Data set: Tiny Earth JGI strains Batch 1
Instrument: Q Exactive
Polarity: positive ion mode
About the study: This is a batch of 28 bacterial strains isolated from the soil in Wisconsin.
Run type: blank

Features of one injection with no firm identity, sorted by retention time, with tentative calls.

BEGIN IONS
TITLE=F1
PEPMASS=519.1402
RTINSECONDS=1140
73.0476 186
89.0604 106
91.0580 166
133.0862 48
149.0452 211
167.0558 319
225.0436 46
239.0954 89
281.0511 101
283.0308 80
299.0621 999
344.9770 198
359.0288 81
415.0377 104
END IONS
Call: Fragments with one fitting formula: 149.0452 C5H9O5+, 89.0604 C4H9O2+.

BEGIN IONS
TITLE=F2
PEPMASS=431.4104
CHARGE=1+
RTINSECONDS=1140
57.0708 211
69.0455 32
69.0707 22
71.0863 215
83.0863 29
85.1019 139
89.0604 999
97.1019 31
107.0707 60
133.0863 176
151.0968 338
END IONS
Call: [M+H]+ of C26H54O4; a weak lead is 2-[2-(2-icosoxyethoxy)ethoxy]ethanol, CCCCCCCCCCCCCCCCCCCCOCCOCCOCCO or something close to it. Likely class: Organooxygen compounds. (p = 0.66).
Ranked candidates for C26H54O4 [M+H]+: 2-[2-(2-icosoxyethoxy)ethoxy]ethanol, CCCCCCCCCCCCCCCCCCCCOCCOCCOCCO, p=66%; CC(C)CCCC(C)CCCC(C)CCCC(C)CCOCCOCCOCCO, p=7%; not listed, p=27%
Annotated peaks: 151.0968: C6H15O4+; 107.0707: C4H11O3+; 85.1019: C6H13+; 71.0863: C5H11+; 57.0708: C4H9+

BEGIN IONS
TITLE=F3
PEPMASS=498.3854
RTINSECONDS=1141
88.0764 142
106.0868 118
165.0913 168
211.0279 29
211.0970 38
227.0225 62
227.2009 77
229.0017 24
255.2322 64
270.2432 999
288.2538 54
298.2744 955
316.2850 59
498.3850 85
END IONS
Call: Fragments with one fitting formula: 106.0868 C4H12NO2+, 88.0764 C4H10NO+.

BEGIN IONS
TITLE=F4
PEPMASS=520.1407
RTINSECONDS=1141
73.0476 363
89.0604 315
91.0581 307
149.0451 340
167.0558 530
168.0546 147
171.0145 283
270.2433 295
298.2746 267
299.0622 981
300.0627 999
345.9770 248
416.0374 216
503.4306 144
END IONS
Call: Likely siloxane background ion. (p = 0.95)

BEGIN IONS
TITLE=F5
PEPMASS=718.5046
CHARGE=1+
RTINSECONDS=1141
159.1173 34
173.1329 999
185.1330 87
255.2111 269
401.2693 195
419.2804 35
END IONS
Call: [M+NH4]+ of C45H64O6; a weak lead is CC(C)c1ccc2c(c1)CCC1C(C)(C(=O)OCC(CO)(CO)COC(=O)C3(C)CCCC4(C)c5ccc(C(C)C)cc5CCC34)CCCC21C or something close to it. Likely class: Prenol lipids. (p = 0.53).
Ranked candidates for C45H64O6 [M+NH4]+: CC(C)c1ccc2c(c1)CCC1C(C)(C(=O)OCC(CO)(CO)COC(=O)C3(C)CCCC4(C)c5ccc(C(C)C)cc5CCC34)CCCC21C, p=29%; CC(C)c1ccc2c(c1)CCC1CC(C)(C(=O)OCC(CO)(CO)COC(=O)C3(C)CCC4(C)c5ccc(C(C)C)cc5CCC4C3)CCC21C, p=10%; CC(C)c1ccc2c(c1)CCC1C(C)C(C(=O)OCC(CO)(CO)COC(=O)C3(C)CCCC4(C)c5ccc(C(C)C)cc5CCC34)CCC21C, p=6%; not listed, p=55%
Annotated peaks: 401.2693: C25H37O4+; 255.2111: C19H27+; 185.1330: C14H17+; 173.1329: C13H17+

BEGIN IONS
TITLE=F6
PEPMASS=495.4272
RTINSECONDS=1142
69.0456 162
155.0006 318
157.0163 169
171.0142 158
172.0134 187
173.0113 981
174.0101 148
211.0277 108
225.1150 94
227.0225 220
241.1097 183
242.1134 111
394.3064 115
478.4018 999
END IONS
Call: Losses from the precursor: NH3 to 478.4018. Fragments with one fitting formula: 69.0456 C3H5N2+.

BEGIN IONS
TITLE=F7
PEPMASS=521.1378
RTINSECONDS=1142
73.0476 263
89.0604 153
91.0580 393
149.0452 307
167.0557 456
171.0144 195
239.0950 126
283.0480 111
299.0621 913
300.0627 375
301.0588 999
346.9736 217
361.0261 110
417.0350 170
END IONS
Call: Fragments with one fitting formula: 149.0452 C5H9O5+, 89.0604 C4H9O2+. Possible markers: 89.0604 (polyethylene glycol unit).

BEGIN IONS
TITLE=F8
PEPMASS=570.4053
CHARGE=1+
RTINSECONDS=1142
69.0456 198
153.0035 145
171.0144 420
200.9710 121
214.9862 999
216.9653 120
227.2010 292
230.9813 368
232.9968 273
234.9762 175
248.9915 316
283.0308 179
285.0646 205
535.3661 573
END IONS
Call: Fragments with one fitting formula: 69.0456 C3H5N2+.

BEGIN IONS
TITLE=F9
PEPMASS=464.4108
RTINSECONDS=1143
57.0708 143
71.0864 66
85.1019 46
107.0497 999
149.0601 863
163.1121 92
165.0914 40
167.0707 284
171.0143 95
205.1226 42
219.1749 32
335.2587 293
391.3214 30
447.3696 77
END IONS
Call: [M+NH4]+ of C29H50O3; a weak lead is dodecyl 3-(3,5-ditert-butyl-4-hydroxyphenyl)propanoate, CCCCCCCCCCCCOC(=O)CCc1cc(C(C)(C)C)c(O)c(C(C)(C)C)c1 or something close to it. Likely class: Fatty Acyls. (p = 0.62).
Ranked candidates for C29H50O3 [M+NH4]+: dodecyl 3-(3,5-ditert-butyl-4-hydroxyphenyl)propanoate, CCCCCCCCCCCCOC(=O)CCc1cc(C(C)(C)C)c(O)c(C(C)(C)C)c1, p=62%; CC(C)CCCCCCCCCOC(=O)CCc1cc(C(C)(C)C)c(O)c(C(C)(C)C)c1, p=5%; dodecyl 3-[3,5-di(butan-2-yl)-4-hydroxyphenyl]propanoate, CCCCCCCCCCCCOC(=O)CCc1cc(C(C)CC)c(O)c(C(C)CC)c1, p=5%; dodecyl 3-(2,6-ditert-butyl-4-hydroxyphenyl)propanoate, CCCCCCCCCCCCOC(=O)CCc1c(C(C)(C)C)cc(O)cc1C(C)(C)C, p=4%; not listed, p=24%
Annotated peaks: 335.2587: C21H35O3+; 205.1226: C13H17O2+; 167.0707: C9H11O3+; 165.0914: C10H13O2+; 163.1121: C11H15O+; 149.0601: C9H9O2+; 107.0497: C7H7O+; 85.1019: C6H13+; 71.0864: C5H11+; 57.0708: C4H9+

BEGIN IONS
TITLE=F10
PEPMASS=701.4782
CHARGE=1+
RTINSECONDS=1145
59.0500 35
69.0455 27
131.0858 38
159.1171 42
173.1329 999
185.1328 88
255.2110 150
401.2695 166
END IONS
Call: C45H65O6+; most likely C45H64O6 as [M+H]+. No structure assigned. Likely class: Prenol lipids. (p = 0.84).
Ranked candidates for C45H64O6 [M+H]+: CC(C)c1ccc2c(c1)CCC1C(C)(C(=O)OCC(CO)(CO)COC(=O)C3(C)CCCC4(C)c5ccc(C(C)C)cc5CCC34)CCCC21C, p=49%; CC(C)c1ccc2c(c1)CCC1CC(C)(C(=O)OCC(CO)(CO)COC(=O)C3(C)CCC4(C)c5ccc(C(C)C)cc5CCC4C3)CCC21C, p=8%; CC(C)c1ccc2c(c1)CCC1C(C)C(C(=O)OCC(CO)(CO)COC(=O)C3(C)CCCC4(C)c5ccc(C(C)C)cc5CCC34)CCC21C, p=4%; not listed, p=39%
Annotated peaks: 401.2695: C25H37O4+; 255.2110: C19H27+; 185.1328: C14H17+; 173.1329: C13H17+; 159.1171: C12H15+

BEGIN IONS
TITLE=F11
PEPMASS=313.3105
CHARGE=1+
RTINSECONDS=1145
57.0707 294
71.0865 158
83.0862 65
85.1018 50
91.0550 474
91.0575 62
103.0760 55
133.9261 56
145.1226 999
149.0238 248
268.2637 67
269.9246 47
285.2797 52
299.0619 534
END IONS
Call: C20H41O2+; most likely C20H40O2 as [M+H]+. No structure assigned. (p = 0.84).
Ranked candidates for C20H40O2 [M+H]+: dodecyl octanoate, CCCCCCCCCCCCOC(=O)CCCCCCC, p=34%; eicosanoate, CCCCCCCCCCCCCCCCCCCC(=O)O, p=4%; ethyl stearate, CCCCCCCCCCCCCCCCCC(=O)OCC, p=4%; dodecyl 6-methylheptanoate, CCCCCCCCCCCCOC(=O)CCCCC(C)C, p=3%; not listed, p=55%
Annotated peaks: 285.2797: C18H37O2+ loss of C2H4; 145.1226: C8H17O2+; 103.0760: C5H11O2+; 85.1018: C6H13+; 83.0862: C6H11+; 71.0865: C5H11+; 57.0707: C4H9+

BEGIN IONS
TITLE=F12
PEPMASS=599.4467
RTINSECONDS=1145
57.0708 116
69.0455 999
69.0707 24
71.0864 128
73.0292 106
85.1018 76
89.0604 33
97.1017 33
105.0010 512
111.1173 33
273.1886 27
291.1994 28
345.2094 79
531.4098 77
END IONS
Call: Fragments with one fitting formula: 85.1018 C6H13+, 73.0292 C3H5O2+, 71.0864 C5H11+, 69.0455 C3H5N2+, 57.0708 C4H9+.

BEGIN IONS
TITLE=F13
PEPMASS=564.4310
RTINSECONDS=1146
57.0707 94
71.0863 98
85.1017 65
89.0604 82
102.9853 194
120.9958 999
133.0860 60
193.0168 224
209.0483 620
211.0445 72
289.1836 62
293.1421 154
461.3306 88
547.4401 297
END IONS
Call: Best ion formula, uncertain: C30H62NO6S+. (p = 0.59).
Ranked candidates for C30H58O6S [M+NH4]+: Propanoic acid, 3,3'-sulfonylbis-, didodecyl ester, CCCCCCCCCCCCOC(=O)CCS(=O)(=O)CCC(=O)OCCCCCCCCCCCC, p=21%; not listed, p=79%
Annotated peaks: 461.3306: C25H49O5S+; 209.0483: C7H13O5S+; 120.9958: C3H5O3S+; 102.9853: C3H3O2S+; 85.1017: C6H13+; 71.0863: C5H11+; 57.0707: C4H9+

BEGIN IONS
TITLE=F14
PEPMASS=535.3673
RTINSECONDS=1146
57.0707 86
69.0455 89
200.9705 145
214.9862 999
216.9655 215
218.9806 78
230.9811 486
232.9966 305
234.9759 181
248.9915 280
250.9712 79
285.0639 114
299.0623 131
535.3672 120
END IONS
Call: Fragments with one fitting formula: 69.0455 C3H5N2+, 57.0707 C4H9+.

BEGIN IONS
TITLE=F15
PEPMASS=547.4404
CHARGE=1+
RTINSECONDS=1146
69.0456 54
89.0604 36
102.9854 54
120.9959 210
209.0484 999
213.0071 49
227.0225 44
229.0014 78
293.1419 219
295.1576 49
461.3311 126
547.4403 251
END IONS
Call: Candidate ion formulas, none certain: C31H63O5S+ 0.62. If right, neutral C31H62O5S, [M+H]+. Under C31H63O5S+: main product ions: 461.3311 C25H49O5S+, 295.1576 C13H27O5S+, 293.1419 C13H25O5S+, 209.0484 C7H13O5S+, 120.9959 C3H5O3S+, 102.9854 C3H3O2S+.
